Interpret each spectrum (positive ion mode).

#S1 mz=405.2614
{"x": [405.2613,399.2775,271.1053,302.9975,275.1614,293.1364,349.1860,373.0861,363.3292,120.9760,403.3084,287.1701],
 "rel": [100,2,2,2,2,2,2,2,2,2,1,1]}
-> Best ion formula, uncertain: C22H38NaO5+. Another ion of the same compound would help confirm this. Observed at 9.9 min.

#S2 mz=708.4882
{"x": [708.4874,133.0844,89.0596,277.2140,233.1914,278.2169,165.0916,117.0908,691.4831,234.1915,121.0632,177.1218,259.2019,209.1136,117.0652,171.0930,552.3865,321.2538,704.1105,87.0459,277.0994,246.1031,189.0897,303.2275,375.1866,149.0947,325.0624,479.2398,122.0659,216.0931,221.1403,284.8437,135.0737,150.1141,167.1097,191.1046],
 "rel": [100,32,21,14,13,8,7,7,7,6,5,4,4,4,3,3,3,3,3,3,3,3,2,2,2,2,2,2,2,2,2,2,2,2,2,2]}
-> Best ion formula, uncertain: C36H70NO12+. Confidence 0.58. Observed at 9.8 min.

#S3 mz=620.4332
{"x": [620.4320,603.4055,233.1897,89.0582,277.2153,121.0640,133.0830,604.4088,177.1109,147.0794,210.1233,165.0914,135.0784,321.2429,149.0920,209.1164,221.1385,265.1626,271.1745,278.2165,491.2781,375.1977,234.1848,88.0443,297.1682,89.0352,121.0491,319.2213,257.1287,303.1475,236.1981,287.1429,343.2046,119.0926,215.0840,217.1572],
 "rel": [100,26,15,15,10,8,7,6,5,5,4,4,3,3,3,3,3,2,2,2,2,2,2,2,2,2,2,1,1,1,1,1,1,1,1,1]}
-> [M+NH4]+ of C32H58O10; best candidate, uncertain: Igepal CA, CC(C)(C)CC(C)(C)c1ccc(OCCOCCOCCOCCOCCOCCOCCOCCOCCO)cc1. Likely class: Benzene and substituted derivatives. Confidence 0.56. Observed at 10.0 min.
Possible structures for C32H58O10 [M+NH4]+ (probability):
  Igepal CA, CC(C)(C)CC(C)(C)c1ccc(OCCOCCOCCOCCOCCOCCOCCOCCOCCO)cc1: 56%
  CCCCCCCCc1ccc(OCCOCCOCCOCCOCCOCCOCCOCCOCCO)cc1: 13%
  other: 31%

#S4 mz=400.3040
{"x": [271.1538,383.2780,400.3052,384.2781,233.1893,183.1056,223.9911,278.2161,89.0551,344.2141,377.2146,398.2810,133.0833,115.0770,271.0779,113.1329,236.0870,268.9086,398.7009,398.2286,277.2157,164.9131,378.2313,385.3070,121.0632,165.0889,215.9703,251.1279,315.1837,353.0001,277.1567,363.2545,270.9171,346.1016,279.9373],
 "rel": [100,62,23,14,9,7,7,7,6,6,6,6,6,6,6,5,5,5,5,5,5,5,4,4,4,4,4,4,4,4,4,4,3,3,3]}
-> Fragments: 383.2780 C22H39O5+, 271.1538 C14H23O5+, 113.1329 C8H17+. Best ion formula, uncertain: C22H42NO5+. Confidence 0.87. Observed at 9.4 min.

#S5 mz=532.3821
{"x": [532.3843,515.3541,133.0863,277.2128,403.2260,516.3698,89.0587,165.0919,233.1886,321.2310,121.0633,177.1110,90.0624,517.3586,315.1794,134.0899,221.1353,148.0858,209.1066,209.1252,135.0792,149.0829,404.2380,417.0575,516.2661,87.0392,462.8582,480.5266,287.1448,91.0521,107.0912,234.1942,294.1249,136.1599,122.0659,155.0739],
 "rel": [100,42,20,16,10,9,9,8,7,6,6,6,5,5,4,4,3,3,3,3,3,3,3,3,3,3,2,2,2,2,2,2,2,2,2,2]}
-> [M+NH4]+ of C28H50O8; best candidate, uncertain: CC(C)(C)CC(C)(C)c1ccc(OCCOCCOCCOCCOCCOCCOCCO)cc1. This scan alone may not settle the call. Confidence 0.61. Observed at 9.8 min.
Possible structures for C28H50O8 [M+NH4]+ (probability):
  CC(C)(C)CC(C)(C)c1ccc(OCCOCCOCCOCCOCCOCCOCCO)cc1: 61%
  CCCCCCCCc1ccc(OCCOCCOCCOCCOCCOCCOCCO)cc1: 3%
  other: 36%

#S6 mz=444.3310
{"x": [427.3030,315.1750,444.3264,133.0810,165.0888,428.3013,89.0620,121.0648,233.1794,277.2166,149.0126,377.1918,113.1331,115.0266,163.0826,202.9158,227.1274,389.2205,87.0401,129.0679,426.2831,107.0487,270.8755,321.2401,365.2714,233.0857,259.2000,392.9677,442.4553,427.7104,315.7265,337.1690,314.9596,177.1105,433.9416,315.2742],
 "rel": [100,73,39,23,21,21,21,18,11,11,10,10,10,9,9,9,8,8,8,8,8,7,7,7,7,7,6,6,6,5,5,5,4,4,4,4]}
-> The ion is C24H46NO6+. This scan alone may not settle the call. Confidence 0.97. Observed at 9.9 min.

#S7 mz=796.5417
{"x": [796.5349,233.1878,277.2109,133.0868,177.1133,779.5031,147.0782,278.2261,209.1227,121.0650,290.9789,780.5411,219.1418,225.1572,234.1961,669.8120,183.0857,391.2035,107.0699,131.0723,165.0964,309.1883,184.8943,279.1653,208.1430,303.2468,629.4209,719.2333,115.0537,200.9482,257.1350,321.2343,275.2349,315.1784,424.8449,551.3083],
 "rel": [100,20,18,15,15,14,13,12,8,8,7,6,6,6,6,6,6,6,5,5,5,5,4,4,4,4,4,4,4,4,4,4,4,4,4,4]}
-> Best ion formula, uncertain: C40H78NO14+. This scan alone may not settle the call. Observed at 9.9 min.

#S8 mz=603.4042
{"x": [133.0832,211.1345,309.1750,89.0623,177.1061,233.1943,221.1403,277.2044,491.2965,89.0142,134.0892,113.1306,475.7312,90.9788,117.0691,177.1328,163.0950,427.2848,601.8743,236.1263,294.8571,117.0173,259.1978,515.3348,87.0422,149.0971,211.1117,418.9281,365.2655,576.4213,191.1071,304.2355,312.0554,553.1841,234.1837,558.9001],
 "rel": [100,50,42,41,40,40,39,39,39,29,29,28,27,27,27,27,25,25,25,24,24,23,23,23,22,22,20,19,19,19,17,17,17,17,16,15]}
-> The ion is C32H59O10+. Another ion of the same compound would help confirm this. Observed at 9.6 min.

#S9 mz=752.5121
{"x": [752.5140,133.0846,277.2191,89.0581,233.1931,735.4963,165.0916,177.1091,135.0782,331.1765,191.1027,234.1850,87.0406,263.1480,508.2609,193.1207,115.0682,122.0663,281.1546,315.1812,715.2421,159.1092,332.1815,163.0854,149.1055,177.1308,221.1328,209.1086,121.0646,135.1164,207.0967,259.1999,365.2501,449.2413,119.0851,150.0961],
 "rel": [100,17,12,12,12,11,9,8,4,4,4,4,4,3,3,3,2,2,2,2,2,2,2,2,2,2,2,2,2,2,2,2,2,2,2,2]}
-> Best ion formula, uncertain: C38H74NO13+. This scan alone may not settle the call. Observed at 9.8 min.

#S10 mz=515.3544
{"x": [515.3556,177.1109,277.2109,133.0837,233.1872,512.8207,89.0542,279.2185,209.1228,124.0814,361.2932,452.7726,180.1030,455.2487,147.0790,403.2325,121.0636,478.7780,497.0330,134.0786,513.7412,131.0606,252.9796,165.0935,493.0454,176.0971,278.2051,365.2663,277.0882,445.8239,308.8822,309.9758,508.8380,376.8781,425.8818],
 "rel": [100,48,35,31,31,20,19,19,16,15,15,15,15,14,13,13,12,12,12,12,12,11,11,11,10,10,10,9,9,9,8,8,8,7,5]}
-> Best ion formula, uncertain: C28H51O8+. This scan alone may not settle the call. Much of the strong signal is not assigned to this ion. Observed at 9.5 min.

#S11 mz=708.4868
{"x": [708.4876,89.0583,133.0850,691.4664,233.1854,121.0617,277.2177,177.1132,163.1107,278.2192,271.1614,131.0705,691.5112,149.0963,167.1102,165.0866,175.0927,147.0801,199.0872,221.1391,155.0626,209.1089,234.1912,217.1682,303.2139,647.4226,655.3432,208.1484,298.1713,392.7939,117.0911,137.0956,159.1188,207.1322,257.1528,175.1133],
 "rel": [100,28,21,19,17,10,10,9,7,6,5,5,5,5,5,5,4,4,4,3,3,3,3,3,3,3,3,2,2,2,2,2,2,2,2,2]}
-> The ion is C36H70NO12+. This scan alone may not settle the call. Confidence 0.93. Observed at 10.3 min.

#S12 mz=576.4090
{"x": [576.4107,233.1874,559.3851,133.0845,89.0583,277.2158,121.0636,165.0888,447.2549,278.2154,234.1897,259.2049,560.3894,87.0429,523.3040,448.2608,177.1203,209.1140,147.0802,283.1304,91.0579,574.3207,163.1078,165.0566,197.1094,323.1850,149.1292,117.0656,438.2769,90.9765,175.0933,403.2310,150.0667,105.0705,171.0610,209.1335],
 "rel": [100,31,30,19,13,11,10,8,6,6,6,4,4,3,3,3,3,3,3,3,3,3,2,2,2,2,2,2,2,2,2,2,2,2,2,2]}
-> [M+NH4]+ of C30H54O9; best candidate, uncertain: Anapoe-X-114, CC(C)(C)CC(C)(C)c1ccc(OCCOCCOCCOCCOCCOCCOCCOCCO)cc1. Confidence 0.55. Observed at 9.7 min.
Possible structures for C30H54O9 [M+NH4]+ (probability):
  Anapoe-X-114, CC(C)(C)CC(C)(C)c1ccc(OCCOCCOCCOCCOCCOCCOCCOCCO)cc1: 55%
  CCCCCCCCc1ccc(OCCOCCOCCOCCOCCOCCOCCOCCO)cc1: 4%
  other: 41%

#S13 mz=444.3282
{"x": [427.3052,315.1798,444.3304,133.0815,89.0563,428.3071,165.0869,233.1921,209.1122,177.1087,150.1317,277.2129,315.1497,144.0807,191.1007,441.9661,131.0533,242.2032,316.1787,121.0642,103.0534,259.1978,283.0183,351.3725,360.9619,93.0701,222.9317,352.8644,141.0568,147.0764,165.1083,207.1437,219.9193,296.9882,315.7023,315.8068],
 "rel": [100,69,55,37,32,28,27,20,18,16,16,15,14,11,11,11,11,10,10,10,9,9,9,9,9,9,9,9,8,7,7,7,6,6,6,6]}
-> The ion is C24H46NO6+. This scan alone may not settle the call. Observed at 9.3 min.

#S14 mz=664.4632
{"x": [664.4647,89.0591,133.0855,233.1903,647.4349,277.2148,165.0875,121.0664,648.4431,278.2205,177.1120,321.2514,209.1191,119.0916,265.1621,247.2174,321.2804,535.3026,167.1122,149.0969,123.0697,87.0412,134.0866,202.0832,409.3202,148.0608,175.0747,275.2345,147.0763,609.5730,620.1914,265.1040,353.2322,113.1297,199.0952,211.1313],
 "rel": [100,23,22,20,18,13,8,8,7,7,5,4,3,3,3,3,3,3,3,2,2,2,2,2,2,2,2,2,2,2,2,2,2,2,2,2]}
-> [M+NH4]+ of C34H62O11; best candidate, uncertain: Oxtoxynol-10, CC(C)(C)CC(C)(C)c1ccc(OCCOCCOCCOCCOCCOCCOCCOCCOCCOCCO)cc1. Likely class: Benzene and substituted derivatives. Confidence 0.56. Observed at 9.7 min.
Possible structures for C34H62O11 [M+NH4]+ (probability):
  Oxtoxynol-10, CC(C)(C)CC(C)(C)c1ccc(OCCOCCOCCOCCOCCOCCOCCOCCOCCOCCO)cc1: 56%
  CCCCCCCCc1ccc(OCCOCCOCCOCCOCCOCCOCCOCCOCCOCCO)cc1: 10%
  CCCCCC(C)(C)c1ccc(OCCOCCOCCOCCOCCOCCOCCOCCOCCOCCO)cc1: 4%
  other: 30%

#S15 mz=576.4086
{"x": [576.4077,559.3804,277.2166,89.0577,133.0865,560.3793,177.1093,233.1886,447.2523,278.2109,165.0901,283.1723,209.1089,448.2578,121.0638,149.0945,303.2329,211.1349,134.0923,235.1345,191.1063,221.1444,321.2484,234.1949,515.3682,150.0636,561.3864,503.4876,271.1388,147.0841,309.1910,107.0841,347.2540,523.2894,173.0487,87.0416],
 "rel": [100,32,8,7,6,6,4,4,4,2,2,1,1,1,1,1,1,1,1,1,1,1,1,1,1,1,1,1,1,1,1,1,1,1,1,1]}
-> Fragments: 560.3793 C29H54NO9+, 559.3804 C30H55O9+, 283.1723 C12H27O7+, 278.2109 C17H28NO2+, 277.2166 C18H29O2+, 133.0865 C6H13O3+. [M+NH4]+ of C30H54O9; best candidate, uncertain: Anapoe-X-114, CC(C)(C)CC(C)(C)c1ccc(OCCOCCOCCOCCOCCOCCOCCOCCO)cc1. Likely class: Benzene and substituted derivatives. Confidence 0.56. Observed at 10.3 min.
Possible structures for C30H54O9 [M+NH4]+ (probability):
  Anapoe-X-114, CC(C)(C)CC(C)(C)c1ccc(OCCOCCOCCOCCOCCOCCOCCOCCO)cc1: 56%
  CCCCCCCCc1ccc(OCCOCCOCCOCCOCCOCCOCCOCCO)cc1: 4%
  other: 40%

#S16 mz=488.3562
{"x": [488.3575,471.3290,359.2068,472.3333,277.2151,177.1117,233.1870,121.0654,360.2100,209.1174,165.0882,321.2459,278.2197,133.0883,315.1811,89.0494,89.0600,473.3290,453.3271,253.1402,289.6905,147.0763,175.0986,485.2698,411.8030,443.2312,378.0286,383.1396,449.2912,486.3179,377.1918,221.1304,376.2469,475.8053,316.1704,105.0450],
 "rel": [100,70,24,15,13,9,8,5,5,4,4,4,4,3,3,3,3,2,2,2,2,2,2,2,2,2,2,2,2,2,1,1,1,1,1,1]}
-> [M+NH4]+ of C26H46O7, probably CC(C)(C)CC(C)(C)c1ccc(OCCOCCOCCOCCOCCOCCO)cc1. Likely class: Benzene and substituted derivatives. Confidence 0.75. Observed at 9.8 min.
Possible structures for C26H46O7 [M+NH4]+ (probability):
  CC(C)(C)CC(C)(C)c1ccc(OCCOCCOCCOCCOCCOCCO)cc1: 75%
  other: 25%

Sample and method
Species: Citrus sinensis
Instrument: maXis 4G
Material: leaf
Extract: ethanol (100%)
Title: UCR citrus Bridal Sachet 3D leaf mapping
